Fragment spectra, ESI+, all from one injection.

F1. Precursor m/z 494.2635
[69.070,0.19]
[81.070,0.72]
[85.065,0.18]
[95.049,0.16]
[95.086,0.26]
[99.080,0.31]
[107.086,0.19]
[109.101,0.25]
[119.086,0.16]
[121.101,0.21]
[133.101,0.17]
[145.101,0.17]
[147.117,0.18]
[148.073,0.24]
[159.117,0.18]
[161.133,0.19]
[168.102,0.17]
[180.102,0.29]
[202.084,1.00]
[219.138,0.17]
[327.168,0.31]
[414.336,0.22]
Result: By mass alone: 161.133 C12H17+, 121.101 C9H13+, 109.101 C8H13+, 107.086 C8H11+, 99.080 C6H11O+, 95.086 C7H11+, 81.070 C6H9+, 69.070 C5H9+. No confident formula. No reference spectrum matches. Retention time: 4.0 min.

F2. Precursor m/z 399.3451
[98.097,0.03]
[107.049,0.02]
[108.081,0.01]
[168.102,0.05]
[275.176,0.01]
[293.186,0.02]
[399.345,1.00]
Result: By mass alone: 108.081 C7H10N+, 107.049 C7H7O+, 98.097 C6H12N+. No confident formula. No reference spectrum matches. Retention time: 3.9 min.

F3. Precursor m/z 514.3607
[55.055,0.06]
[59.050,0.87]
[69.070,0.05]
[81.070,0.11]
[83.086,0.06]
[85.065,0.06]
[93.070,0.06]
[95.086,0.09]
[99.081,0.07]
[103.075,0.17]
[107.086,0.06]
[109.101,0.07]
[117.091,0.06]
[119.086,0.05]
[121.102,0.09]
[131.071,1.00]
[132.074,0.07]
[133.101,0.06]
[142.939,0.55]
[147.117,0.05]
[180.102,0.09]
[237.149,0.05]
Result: By mass alone: 131.071 C6H11O3+, 121.102 C9H13+, 109.101 C8H13+, 103.075 C5H11O2+, 99.081 C6H11O+, 95.086 C7H11+, 81.070 C6H9+, 59.050 C3H7O+. No confident formula. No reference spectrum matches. Retention time: 4.1 min.

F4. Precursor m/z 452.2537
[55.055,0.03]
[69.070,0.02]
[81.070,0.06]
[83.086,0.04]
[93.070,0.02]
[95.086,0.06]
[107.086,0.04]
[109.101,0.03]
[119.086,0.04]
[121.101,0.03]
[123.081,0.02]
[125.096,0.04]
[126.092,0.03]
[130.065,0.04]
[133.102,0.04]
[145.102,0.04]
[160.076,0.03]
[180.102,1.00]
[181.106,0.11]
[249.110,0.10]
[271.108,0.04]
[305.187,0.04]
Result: By mass alone: 95.086 C7H11+, 81.070 C6H9+. No confident formula. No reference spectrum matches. Retention time: 4.0 min.

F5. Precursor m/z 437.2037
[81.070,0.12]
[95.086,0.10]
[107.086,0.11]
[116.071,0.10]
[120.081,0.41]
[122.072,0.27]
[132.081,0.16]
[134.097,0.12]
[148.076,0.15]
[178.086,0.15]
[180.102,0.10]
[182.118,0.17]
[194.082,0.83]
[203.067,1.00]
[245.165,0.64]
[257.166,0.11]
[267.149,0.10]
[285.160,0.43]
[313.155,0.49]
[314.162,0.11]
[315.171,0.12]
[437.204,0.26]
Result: By mass alone: 134.097 C9H12N+, 132.081 C9H10N+, 122.072 C6H8N3+, 120.081 C8H10N+, 116.071 C5H10NO2+, 107.086 C8H11+, 95.086 C7H11+, 81.070 C6H9+. Possible markers: 120.081 (phenylalanine immonium). Candidate ion formulas, none certain: C20H29N4O7+, score 0.57. The first would be C20H28N4O7 as [M+H]+. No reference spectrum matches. Retention time: 4.0 min.

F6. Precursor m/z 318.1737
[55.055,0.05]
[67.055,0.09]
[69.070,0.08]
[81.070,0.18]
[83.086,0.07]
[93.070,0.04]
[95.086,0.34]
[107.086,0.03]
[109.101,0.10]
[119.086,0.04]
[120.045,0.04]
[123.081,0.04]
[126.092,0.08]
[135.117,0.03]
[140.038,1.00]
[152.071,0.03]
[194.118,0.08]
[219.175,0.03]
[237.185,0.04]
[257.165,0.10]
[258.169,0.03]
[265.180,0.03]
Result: Best ion formula, uncertain: C15H28NO4S+. Retention time: 4.1 min.

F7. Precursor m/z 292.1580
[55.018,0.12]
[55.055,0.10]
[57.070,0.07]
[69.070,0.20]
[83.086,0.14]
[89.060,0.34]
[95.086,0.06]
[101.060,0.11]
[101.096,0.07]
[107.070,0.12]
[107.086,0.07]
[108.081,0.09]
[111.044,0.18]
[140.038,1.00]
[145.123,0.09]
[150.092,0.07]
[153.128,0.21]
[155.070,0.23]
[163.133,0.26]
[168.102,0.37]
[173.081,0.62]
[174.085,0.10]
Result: Best ion formula, uncertain: C13H26NO4S+. Retention time: 3.9 min.

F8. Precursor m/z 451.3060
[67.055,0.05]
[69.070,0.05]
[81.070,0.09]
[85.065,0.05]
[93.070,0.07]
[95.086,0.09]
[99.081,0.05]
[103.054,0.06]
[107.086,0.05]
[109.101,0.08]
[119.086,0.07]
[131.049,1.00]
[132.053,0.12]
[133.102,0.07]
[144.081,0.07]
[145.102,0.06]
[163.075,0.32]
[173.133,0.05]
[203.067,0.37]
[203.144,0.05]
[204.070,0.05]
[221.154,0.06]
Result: By mass alone: 145.102 C11H13+, 144.081 C10H10N+, 133.102 C10H13+, 119.086 C9H11+, 109.101 C8H13+, 95.086 C7H11+, 93.070 C7H9+, 81.070 C6H9+. No confident formula. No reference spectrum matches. Retention time: 4.2 min.

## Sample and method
Organism: Homo sapiens
Mass spectrometer: Q Exactive
Study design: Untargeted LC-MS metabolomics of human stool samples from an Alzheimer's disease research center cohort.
Material: stool
Project: U19 Stanford ADRC Samples
Repository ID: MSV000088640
